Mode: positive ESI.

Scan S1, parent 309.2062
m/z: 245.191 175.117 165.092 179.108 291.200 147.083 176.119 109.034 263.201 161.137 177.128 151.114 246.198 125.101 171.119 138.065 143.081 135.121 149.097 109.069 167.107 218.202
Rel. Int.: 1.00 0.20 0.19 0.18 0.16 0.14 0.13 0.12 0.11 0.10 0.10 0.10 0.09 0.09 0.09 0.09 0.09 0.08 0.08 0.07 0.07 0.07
assignment: [C17H25O+ loss of CH2O2 + H2O] - [C10H13O2+] [C11H15O2+] - - - - [C17H27O2+ loss of CH2O2] - [C12H17O+] - - - - - - - [C10H13O+] - [C10H15O2+] -
Assignment: Composition C18H29O4+; not identified further. A better scan would help confirm this. RT 5.5 min.
Structure candidates for C18H28O4 [M+H]+, most likely first: CC(C)CC1C(=O)OC2OC3(C)CCC4C(C)CCC1C24O3, p=17%; CCCCC1C(=O)OC2OC3(C)CCC4C(C)CCC1C24O3, p=14%; 16-B1-PhytoP (LMFA02030004), CCC(O)C=CC1=C(CCCCCCCC(=O)O)C(=O)CC1, p=4%; other, p=65%

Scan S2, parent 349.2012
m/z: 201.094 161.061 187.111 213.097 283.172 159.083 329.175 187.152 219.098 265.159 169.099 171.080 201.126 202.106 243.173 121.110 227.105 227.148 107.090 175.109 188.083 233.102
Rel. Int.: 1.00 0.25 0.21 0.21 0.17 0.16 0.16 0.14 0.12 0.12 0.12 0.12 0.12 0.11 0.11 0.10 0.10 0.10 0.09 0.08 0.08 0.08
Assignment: Ion formula probably C20H29O5+. A better scan would help confirm this. Much of the strong signal is not assigned to this ion. RT 4.0 min.

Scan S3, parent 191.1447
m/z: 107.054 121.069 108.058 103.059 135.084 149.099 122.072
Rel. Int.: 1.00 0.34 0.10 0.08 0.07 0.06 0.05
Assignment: Candidate ion formulas, none certain: C10H23OS+, score 0.29. RT 5.2 min.

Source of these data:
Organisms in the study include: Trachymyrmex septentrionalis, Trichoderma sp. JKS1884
Mass spectrometer: maXis
This injection: material: ants; treatment: PBS control; time: day 2; extract: dichloromethane:methanol 2:1
Title: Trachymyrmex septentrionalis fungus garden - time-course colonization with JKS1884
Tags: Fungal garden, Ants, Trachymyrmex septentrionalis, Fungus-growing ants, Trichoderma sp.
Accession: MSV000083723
